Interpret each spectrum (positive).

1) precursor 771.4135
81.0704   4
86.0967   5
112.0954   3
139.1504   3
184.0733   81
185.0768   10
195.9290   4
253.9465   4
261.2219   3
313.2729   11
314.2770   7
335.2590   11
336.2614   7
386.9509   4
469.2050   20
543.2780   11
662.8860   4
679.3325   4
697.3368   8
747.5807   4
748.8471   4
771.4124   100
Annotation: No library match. No formula scored well. Low-mass fragments fit 86.0967 C5H12N+, 81.0704 C6H9+. Eluted at 437 s.

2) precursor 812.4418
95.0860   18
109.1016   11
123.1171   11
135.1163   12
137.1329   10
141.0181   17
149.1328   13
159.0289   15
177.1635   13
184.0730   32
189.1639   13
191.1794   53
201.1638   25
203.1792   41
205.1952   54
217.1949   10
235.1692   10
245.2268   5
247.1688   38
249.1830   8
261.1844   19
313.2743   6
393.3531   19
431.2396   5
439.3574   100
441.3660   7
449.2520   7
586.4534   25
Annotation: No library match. No formula scored well. Low-mass fragments fit 159.0289 C6H7O5+, 149.1328 C11H17+, 141.0181 C6H5O4+, 137.1329 C10H17+, 135.1163 C10H15+, 123.1171 C9H15+, 109.1016 C8H13+, 95.0860 C7H11+. Eluted at 437 s.

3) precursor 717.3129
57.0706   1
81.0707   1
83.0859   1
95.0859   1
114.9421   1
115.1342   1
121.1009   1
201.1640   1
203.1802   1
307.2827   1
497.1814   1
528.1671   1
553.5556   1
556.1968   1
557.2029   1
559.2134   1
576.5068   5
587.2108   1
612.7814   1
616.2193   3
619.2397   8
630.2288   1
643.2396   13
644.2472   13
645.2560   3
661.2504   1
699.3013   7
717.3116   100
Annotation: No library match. Ranked ion formulas (unconfirmed): C38H45N4O10+ (81% of fragment height). Precursor loses H2O to 699.3013. Low-mass fragments fit 95.0859 C7H11+, 83.0859 C6H11+. Eluted at 437 s.

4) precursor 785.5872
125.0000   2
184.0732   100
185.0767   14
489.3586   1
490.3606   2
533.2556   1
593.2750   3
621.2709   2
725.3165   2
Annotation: Probably PC 36:3, C44H82NO8P, as [M+H]+. The selected precursor is its M+1 isotope peak. Eluted at 454 s.

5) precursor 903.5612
69.0709   2
97.1017   2
493.2609   2
494.2688   2
503.2431   23
521.2549   12
537.2496   41 <C32H33N4O4+>
538.2568   43
546.2197   3
547.2312   13 <C30H33N3O7+•>
564.2350   2
565.2440   50 <C33H33N4O5+>
566.2496   3
575.2686   4
581.2752   16 <C34H37N4O5+>
591.2611   2
593.2383   4
605.2358   2
606.2457   14 <C35H34N4O6+•>
607.2533   37 <C35H35N4O6+>
623.2467   2
624.2554   15
625.2648   100 <C35H37N4O7+>
661.3009   2
799.5526   3
816.5497   2
885.5508   20 <C55H73N4O6+ loss of H2O>
903.5605   36 <C55H75N4O7+ (precursor)>
Annotation: Tentatively C=Cc1c(C)c2cc3nc(c4c5nc(cc6[nH]c(cc1[nH]2)c(C)c6CC)C(C)=C5C(=O)OC4(O)C(=O)OC)C(CCC(=O)OCC=C(C)CCCC(C)CCCC(C)CCCC(C)C)C3C or a related isomer (C55H74N4O7, [M+H]+). Class: Tetrapyrroles and derivatives. Eluted at 470 s.
Chance of each structure for C55H74N4O7 [M+H]+: C=Cc1c(C)c2cc3nc(c4c5nc(cc6[nH]c(cc1[nH]2)c(C)c6CC)C(C)=C5C(=O)OC4(O)C(=O)OC)C(CCC(=O)OCC=C(C)CCCC(C)CCCC(C)CCCC(C)C)C3C, p=0.63 | not listed, p=0.37

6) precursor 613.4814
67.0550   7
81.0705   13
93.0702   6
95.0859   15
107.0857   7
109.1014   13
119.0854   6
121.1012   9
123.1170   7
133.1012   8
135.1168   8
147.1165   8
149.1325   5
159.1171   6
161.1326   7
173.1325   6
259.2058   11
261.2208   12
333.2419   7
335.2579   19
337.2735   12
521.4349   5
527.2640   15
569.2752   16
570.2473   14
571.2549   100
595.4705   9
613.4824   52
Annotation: The ion is C39H65O5+. Eluted at 482 s.

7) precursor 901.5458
499.2098   1
506.3912   1
517.2239   2
529.2236   6
545.2180   30 <C33H29N4O4+>
547.2327   7 <C33H31N4O4+>
555.2018   2
562.2200   3
563.2275   18 <C33H31N4O5+>
573.2127   11 <C34H29N4O5+>
575.2659   2
577.2421   2
589.2448   6 <C35H33N4O5+>
591.2413   7
593.2767   3
595.2546   3
605.2390   100 <C35H33N4O6+>
607.2551   8 <C35H35N4O6+>
609.2728   2
621.2345   2
622.2396   14
623.2491   79 <C35H35N4O7+>
841.5235   2
855.5455   2
869.5334   1
873.5514   10 <C54H73N4O6+ loss of CO>
883.5342   8 <C55H71N4O6+ loss of H2O>
901.5445   42 <C55H73N4O7+ (precursor)>
Annotation: Tentative composition C55H73N4O7+. Eluted at 487 s.
Chance of each structure for C55H72N4O7 [M+H]+: C=Cc1c(C)c2cc3nc(c4c5[nH]c(cc6nc(cc1[nH]2)C(C=O)=C6CC)c(C)c5C(=O)C4(O)C(=O)OC)C(CCC(=O)OCC=C(C)CCCC(C)CCCC(C)CCCC(C)C)C3C, p=0.43 | not listed, p=0.57

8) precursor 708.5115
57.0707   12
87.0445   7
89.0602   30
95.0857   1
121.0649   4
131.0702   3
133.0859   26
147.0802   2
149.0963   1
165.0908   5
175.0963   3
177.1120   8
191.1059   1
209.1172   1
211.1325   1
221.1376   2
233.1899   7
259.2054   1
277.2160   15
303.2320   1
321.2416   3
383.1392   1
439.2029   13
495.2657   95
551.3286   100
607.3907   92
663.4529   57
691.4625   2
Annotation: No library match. No formula scored well. Precursor loses C2H7N to 663.4529. Low-mass fragments fit 133.0859 C6H13O3+, 89.0602 C4H9O2+, 87.0445 C4H7O2+. Eluted at 487 s.

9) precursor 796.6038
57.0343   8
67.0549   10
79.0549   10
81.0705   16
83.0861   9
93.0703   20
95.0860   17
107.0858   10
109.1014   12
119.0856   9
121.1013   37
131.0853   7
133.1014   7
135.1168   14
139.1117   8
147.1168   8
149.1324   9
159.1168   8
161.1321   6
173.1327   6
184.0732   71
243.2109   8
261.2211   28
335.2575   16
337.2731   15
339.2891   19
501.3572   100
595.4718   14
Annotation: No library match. No formula scored well. Low-mass fragments fit 173.1327 C13H17+, 161.1321 C12H17+, 159.1168 C12H15+, 149.1324 C11H17+, 147.1168 C11H15+, 139.1117 C9H15O+, 135.1168 C10H15+, 133.1014 C10H13+, 131.0853 C10H11+, 121.1013 C9H13+, 119.0856 C9H11+, 109.1014 C8H13+, 107.0858 C8H11+, 95.0860 C7H11+, 93.0703 C7H9+, 83.0861 C6H11+, 81.0705 C6H9+. Eluted at 498 s.

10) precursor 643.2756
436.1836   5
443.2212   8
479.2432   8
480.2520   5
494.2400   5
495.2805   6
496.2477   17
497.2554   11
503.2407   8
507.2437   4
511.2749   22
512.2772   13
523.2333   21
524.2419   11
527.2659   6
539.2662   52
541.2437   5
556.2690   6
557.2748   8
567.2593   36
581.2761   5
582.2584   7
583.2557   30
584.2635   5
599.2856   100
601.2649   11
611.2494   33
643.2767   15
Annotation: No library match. No formula scored well. Precursor loses CH4O to 611.2494, C2H2O to 601.2649, CO2 to 599.2856, C2H4O2 to 583.2557. Eluted at 500 s.

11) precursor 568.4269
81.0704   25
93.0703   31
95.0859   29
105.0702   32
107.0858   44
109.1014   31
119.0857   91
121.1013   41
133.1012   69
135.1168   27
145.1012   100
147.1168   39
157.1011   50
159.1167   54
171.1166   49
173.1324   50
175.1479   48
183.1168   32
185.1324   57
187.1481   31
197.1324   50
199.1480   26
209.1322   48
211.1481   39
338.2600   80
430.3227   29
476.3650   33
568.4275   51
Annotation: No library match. Ranked ion formulas (unconfirmed): C36H59NO2P+ (100% of fragment height). Low-mass fragments fit 173.1324 C13H17+, 171.1166 C13H15+, 159.1167 C12H15+, 157.1011 C12H13+, 147.1168 C11H15+, 145.1012 C11H13+, 135.1168 C10H15+, 133.1012 C10H13+, 121.1013 C9H13+, 119.0857 C9H11+, 109.1014 C8H13+, 107.0858 C8H11+, 105.0702 C8H9+, 95.0859 C7H11+, 93.0703 C7H9+, 81.0704 C6H9+. Eluted at 501 s.

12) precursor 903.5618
465.2282   2
494.2654   2
503.2432   20
515.2455   3
520.2465   2
521.2542   13
531.2379   2
537.2491   42 <C32H33N4O4+>
538.2571   47
546.2230   2
547.2316   11 <C30H33N3O7+•>
564.2325   2
565.2441   49 <C33H33N4O5+>
566.2526   3
575.2595   4
579.2582   2
581.2750   18 <C34H37N4O5+>
591.2590   2
593.2409   3
597.2700   2
606.2446   14
607.2537   35 <C35H35N4O6+>
624.2562   15 <C35H36N4O7+•>
625.2652   100 <C35H37N4O7+>
799.5582   2
816.5547   2
885.5507   18 <C55H73N4O6+ loss of H2O>
903.5622   35 <C55H75N4O7+ (precursor)>
Annotation: Tentatively C=Cc1c(C)c2cc3nc(c4c5nc(cc6[nH]c(cc1[nH]2)c(C)c6CC)C(C)=C5C(=O)OC4(O)C(=O)OC)C(CCC(=O)OCC=C(C)CCCC(C)CCCC(C)CCCC(C)C)C3C or a related isomer (C55H74N4O7, [M+H]+). Class: Tetrapyrroles and derivatives. Eluted at 505 s.
Chance of each structure for C55H74N4O7 [M+H]+: C=Cc1c(C)c2cc3nc(c4c5nc(cc6[nH]c(cc1[nH]2)c(C)c6CC)C(C)=C5C(=O)OC4(O)C(=O)OC)C(CCC(=O)OCC=C(C)CCCC(C)CCCC(C)CCCC(C)C)C3C, p=0.63 | not listed, p=0.37

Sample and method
Organism: Amelanchier arborea
MS platform: Orbitrap Fusion
Sample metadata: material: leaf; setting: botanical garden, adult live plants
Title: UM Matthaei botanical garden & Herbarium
